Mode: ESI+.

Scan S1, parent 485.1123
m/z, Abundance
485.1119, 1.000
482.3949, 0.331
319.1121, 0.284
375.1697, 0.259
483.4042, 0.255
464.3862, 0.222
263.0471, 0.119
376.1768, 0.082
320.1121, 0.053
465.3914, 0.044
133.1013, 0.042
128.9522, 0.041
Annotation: Best ion formula, uncertain: C23H21F3N2NaO3S+. This ion alone may not settle the call. Observed at 7.4 min.

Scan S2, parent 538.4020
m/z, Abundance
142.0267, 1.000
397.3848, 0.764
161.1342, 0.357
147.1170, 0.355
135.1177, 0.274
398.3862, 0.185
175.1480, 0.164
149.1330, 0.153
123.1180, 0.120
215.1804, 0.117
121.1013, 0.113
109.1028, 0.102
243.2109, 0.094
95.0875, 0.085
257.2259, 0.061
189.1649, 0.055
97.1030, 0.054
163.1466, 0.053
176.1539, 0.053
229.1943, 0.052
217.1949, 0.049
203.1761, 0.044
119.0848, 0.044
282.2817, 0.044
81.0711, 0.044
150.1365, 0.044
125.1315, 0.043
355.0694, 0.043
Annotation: Likely CCC(CCC(C)C1CCC2C3CC=C4CC(OP(=O)(O)OCCN)CCC4(C)C3CCC12C)C(C)C (C31H56NO4P, [M+H]+). Class: Steroids and steroid derivatives. Confidence 0.74. Observed at 8.6 min.
Fragment ions: 119.0848 C9H11+; 121.1013 C9H13+; 123.1180 C9H15+; 135.1177 C10H15+; 142.0267 C2H9NO4P+; 147.1170 C11H15+; 149.1330 C11H17+; 175.1480 C13H19+; 189.1649 C14H21+; 215.1804 C16H23+; 217.1949 C16H25+; 243.2109 C18H27+; 397.3848 C29H49+
Structure candidates for C31H56NO4P [M+H]+, most likely first: CCC(CCC(C)C1CCC2C3CC=C4CC(OP(=O)(O)OCCN)CCC4(C)C3CCC12C)C(C)C (74%); something else (26%)

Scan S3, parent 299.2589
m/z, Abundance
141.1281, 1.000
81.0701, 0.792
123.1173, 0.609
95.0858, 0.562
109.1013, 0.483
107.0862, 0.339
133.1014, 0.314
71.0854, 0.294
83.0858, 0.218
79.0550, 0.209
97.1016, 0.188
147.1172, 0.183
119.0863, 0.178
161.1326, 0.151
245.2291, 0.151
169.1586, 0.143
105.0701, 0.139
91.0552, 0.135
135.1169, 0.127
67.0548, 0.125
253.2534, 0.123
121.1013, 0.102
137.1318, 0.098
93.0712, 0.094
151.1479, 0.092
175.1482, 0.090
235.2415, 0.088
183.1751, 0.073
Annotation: Tentatively 10-Oxooctadecanoic acid, CCCCCCCCC(=O)CCCCCCCCC(=O)O (C18H34O3, [M+H]+). Class: Fatty Acyls. Confidence 0.65. Observed at 7.1 min.
Fragment ions: 67.0548 C5H7+; 71.0854 C5H11+; 79.0550 C6H7+; 81.0701 C6H9+; 83.0858 C6H11+; 91.0552 C7H7+; 95.0858 C7H11+; 97.1016 C7H13+; 105.0701 C8H9+; 107.0862 C8H11+; 109.1013 C8H13+; 119.0863 C9H11+; 121.1013 C9H13+; 123.1173 C9H15+; 133.1014 C10H13+; 135.1169 C10H15+; 137.1318 C10H17+; 141.1281 C9H17O+; 147.1172 C11H15+; 151.1479 C11H19+; 161.1326 C12H17+; 169.1586 C11H21O+; 183.1751 C12H23O+; 235.2415 C17H31+ (CH2O2 + H2O lost); 253.2534 C17H33O+ (CH2O2 lost)
Structure candidates for C18H34O3 [M+H]+, most likely first: 10-Oxooctadecanoic acid, CCCCCCCCC(=O)CCCCCCCCC(=O)O (65%); something else (35%)

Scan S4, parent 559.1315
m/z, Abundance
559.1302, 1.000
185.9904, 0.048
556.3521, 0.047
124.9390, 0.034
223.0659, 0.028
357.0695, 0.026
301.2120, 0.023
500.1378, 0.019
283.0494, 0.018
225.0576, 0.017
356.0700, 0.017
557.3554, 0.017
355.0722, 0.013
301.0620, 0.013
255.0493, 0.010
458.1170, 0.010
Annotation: Reads as siloxane background ion. A better scan would help confirm this. Confidence 0.93. Observed at 8.1 min.

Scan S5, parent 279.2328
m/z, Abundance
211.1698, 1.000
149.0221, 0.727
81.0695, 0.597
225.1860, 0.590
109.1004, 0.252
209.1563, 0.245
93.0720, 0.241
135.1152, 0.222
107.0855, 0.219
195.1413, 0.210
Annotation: Best ion formula, uncertain: C18H31O2+. A better scan would help confirm this. Confidence 0.89. Observed at 6.8 min.
Fragment ions: 81.0695 C6H9+; 107.0855 C8H11+; 109.1004 C8H13+; 211.1698 C13H23O2+ (C5H8 lost); 225.1860 C14H25O2+ (C4H6 lost)

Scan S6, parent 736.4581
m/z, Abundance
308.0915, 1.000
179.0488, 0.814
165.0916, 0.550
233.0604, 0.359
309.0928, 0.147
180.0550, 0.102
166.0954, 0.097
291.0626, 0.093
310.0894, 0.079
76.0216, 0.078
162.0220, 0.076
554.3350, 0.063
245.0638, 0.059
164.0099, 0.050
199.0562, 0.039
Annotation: C39H66N3O8S+; most likely C39H65N3O8S as [M+H]+. No structure assigned. Confidence 0.90. Observed at 7.9 min.
Fragment ions: 76.0216 C2H6NS+; 162.0220 C5H8NO3S+; 165.0916 C10H13O2+; 245.0638 C14H13O2S+; 291.0626 C13H11N2O6+; 310.0894 C18H16NO2S+

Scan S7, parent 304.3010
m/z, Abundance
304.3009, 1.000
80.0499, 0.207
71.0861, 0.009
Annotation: [M]+ of C21H38N: Cetylpyridinium, CCCCCCCCCCCCCCCC[n+]1ccccc1, or an isomer much like it. Class: Pyridines and derivatives. Confidence 0.97. Observed at 6.7 min.
Fragment ions: 71.0861 C5H11+; 80.0499 C5H6N+; 304.3009 precursor
Structure candidates for C21H38N [M]+, most likely first: Cetylpyridinium, CCCCCCCCCCCCCCCC[n+]1ccccc1 (97%); something else (3%)

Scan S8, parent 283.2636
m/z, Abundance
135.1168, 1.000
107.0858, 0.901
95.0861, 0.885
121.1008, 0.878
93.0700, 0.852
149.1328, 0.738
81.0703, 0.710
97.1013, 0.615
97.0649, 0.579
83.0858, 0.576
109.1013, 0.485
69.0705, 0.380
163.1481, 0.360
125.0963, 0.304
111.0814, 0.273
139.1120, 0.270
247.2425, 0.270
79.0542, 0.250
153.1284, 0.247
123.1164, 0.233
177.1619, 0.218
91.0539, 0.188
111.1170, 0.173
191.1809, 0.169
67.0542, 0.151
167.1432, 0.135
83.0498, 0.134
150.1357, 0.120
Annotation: C18H35O2+; most likely C18H34O2 as [M+H]+. No structure assigned. Class: Fatty Acyls. Confidence 0.86. Observed at 6.9 min.
Fragment ions: 67.0542 C5H7+; 69.0705 C5H9+; 79.0542 C6H7+; 81.0703 C6H9+; 83.0498 C5H7O+; 83.0858 C6H11+; 91.0539 C7H7+; 93.0700 C7H9+; 95.0861 C7H11+; 97.0649 C6H9O+; 97.1013 C7H13+; 107.0858 C8H11+; 109.1013 C8H13+; 111.0814 C7H11O+; 111.1170 C8H15+; 121.1008 C9H13+; 123.1164 C9H15+; 125.0963 C8H13O+; 135.1168 C10H15+; 139.1120 C9H15O+; 149.1328 C11H17+; 153.1284 C10H17O+; 167.1432 C11H19O+; 247.2425 C18H31+ (2 H2O lost)

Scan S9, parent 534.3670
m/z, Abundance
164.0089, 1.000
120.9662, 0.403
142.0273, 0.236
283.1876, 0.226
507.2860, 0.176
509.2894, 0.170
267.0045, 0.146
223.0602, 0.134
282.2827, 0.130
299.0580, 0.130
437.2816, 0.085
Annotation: C29H54NNaO4P+; most likely C29H54NO4P as [M+Na]+. No structure assigned. Observed at 8.2 min.

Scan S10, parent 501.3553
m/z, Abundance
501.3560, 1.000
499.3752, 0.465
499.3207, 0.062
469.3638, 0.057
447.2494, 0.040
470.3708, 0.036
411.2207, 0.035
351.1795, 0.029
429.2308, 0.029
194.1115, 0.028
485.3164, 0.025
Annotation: Best ion formula, uncertain: C29H50NaO5+. This ion alone may not settle the call. Observed at 6.4 min.

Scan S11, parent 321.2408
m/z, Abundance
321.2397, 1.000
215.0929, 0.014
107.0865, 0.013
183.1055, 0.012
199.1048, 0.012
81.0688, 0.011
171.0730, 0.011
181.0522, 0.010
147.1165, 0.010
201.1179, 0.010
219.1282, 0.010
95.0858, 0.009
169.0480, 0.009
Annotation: Best ion formula, uncertain: C18H34NaO3+. A better scan would help confirm this. Observed at 7.1 min.

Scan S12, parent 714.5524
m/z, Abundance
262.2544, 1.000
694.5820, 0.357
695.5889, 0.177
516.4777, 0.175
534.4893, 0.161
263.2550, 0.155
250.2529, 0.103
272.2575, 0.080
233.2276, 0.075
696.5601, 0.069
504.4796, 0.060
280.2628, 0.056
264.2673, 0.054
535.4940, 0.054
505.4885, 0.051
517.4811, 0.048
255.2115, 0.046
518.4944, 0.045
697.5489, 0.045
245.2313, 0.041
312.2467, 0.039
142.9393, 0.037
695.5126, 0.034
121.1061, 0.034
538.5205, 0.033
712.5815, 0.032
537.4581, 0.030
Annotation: A weak lead: HexCer 34:2;O3, C40H75NO9, [M+H]+. Confidence 0.51. Observed at 9.1 min.
Fragment ions: 233.2276 C17H29+; 250.2529 C17H32N+; 255.2115 C19H27+; 262.2544 C18H32N+; 504.4796 C33H62NO2+; 516.4777 C34H62NO2+; 518.4944 C34H64NO2+; 534.4893 C34H64NO3+

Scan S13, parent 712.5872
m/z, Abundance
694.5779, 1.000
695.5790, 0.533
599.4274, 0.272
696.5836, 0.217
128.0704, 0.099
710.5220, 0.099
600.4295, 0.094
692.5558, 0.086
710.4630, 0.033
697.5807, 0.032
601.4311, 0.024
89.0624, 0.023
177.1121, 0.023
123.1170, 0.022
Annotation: Precursor loses H2O to 694.5779. Low-mass fragments fit 128.0704 C6H10NO2+. No confident formula. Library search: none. Observed at 8.9 min.

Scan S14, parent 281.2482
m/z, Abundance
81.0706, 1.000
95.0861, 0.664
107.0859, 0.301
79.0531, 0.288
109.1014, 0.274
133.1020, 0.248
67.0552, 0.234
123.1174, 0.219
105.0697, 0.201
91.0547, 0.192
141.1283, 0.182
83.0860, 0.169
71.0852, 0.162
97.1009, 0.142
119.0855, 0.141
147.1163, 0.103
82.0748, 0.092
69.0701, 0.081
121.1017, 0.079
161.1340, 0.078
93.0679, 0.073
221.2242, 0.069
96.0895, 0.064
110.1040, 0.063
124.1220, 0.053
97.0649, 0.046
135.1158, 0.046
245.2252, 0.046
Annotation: A weak lead: FA 18:1;O, C18H34O3, [M+H-H2O]+. Confidence 0.57. Observed at 7.1 min.
Fragment ions: 67.0552 C5H7+; 69.0701 C5H9+; 71.0852 C5H11+; 81.0706 C6H9+; 83.0860 C6H11+; 91.0547 C7H7+; 95.0861 C7H11+; 97.0649 C6H9O+; 97.1009 C7H13+; 105.0697 C8H9+; 107.0859 C8H11+; 109.1014 C8H13+; 119.0855 C9H11+; 121.1017 C9H13+; 123.1174 C9H15+; 133.1020 C10H13+; 141.1283 C9H17O+; 147.1163 C11H15+

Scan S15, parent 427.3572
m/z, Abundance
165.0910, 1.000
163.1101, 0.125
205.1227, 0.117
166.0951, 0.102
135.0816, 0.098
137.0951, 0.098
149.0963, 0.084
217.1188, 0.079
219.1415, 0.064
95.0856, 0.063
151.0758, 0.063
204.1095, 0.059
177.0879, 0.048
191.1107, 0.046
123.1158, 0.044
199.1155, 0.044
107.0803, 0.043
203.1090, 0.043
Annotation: C29H47O2+; most likely C29H46O2 as [M+H]+. No structure assigned. Class: Prenol lipids. A better scan would help confirm this. Confidence 0.70. Observed at 8.0 min.
Fragment ions: 95.0856 C7H11+; 135.0816 C9H11O+; 149.0963 C10H13O+; 151.0758 C9H11O2+; 165.0910 C10H13O2+; 205.1227 C13H17O2+
Structure candidates for C29H46O2 [M+H]+, most likely first: CC(C)=CCCC(C)=CCCC(C)CCCC1(C)CCc2c(C)c(O)c(C)c(C)c2O1 (30%); CC(C)=CCCC(C)=CCCC(C)=CCCC(C)CCc1c(C)c(O)c(C)c(C)c1O (5%); something else (65%)

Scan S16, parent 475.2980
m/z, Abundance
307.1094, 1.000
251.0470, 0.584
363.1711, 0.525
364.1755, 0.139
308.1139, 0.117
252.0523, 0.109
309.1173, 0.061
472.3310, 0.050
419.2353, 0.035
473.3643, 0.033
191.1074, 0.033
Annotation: C28H44O4P+; most likely C28H43O4P as [M+H]+. No structure assigned. Class: Organic phosphoric acids and derivatives. Confidence 0.90. Observed at 7.6 min.
Fragment ions: 251.0470 C12H12O4P+; 307.1094 C16H20O4P+
Structure candidates for C28H43O4P [M+H]+, most likely first: bis(2,4-ditert-butylphenyl) hydrogen phosphate, CC(C)(C)c1ccc(OP(=O)(O)Oc2ccc(C(C)(C)C)cc2C(C)(C)C)c(C(C)(C)C)c1 (30%); bis(2,6-ditert-butylphenyl) hydrogen phosphate, CC(C)(C)c1cccc(C(C)(C)C)c1OP(=O)(O)Oc1c(C(C)(C)C)cccc1C(C)(C)C (7%); CC(C)(C)CC(C)(C)c1ccc(OP(=O)(O)Oc2ccc(C(C)(C)CC(C)(C)C)cc2)cc1 (4%); bis(3,5-ditert-butylphenyl) hydrogen phosphate, CC(C)(C)c1cc(OP(=O)(O)Oc2cc(C(C)(C)C)cc(C(C)(C)C)c2)cc(C(C)(C)C)c1 (3%); something else (56%)

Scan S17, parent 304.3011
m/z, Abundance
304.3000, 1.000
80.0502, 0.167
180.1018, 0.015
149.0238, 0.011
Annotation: Best ion formula, uncertain: C21H38N+. Class: Pyridines and derivatives. Confidence 0.78. Observed at 6.8 min.
Fragment ions: 80.0502 C5H6N+; 304.3000 precursor

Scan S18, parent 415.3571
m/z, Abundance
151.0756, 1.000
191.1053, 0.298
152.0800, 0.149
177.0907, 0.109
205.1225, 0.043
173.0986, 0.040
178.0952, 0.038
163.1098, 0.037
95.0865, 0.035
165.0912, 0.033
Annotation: C28H47O2+; most likely C28H46O2 as [M+H]+. No structure assigned. Class: Prenol lipids. Confidence 0.70. Observed at 8.3 min.
Fragment ions: 151.0756 C9H11O2+; 177.0907 C11H13O2+; 205.1225 C13H17O2+
Structure candidates for C28H46O2 [M+H]+, most likely first: CC(C)=CCCC(C)CCCC(C)CCCC1(C)CCc2cc(O)c(C)c(C)c2O1 (28%); CC(C)=CCCC(C)CCCC(C)CCCC1(C)CCc2c(C)c(O)cc(C)c2O1 (13%); something else (59%)

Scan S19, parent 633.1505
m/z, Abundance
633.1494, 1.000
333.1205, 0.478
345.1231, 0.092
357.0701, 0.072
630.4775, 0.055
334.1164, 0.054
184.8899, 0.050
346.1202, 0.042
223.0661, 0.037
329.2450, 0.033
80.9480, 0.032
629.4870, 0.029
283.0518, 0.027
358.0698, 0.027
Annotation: Reads as siloxane background ion. A better scan would help confirm this. Confidence 0.93. Observed at 8.7 min.

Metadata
Organism: Homo sapiens
Mass spectrometer: maXis
Preparation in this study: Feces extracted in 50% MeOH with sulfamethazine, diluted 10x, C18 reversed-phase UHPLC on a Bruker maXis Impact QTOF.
Run details: method: C18 RP-UHPLC, Bruker maXis Impact; clinical group: HIV infection with opioid and methamphetamine addiction; extract: 50% methanol; treatment: no buffer; material: feces
Study: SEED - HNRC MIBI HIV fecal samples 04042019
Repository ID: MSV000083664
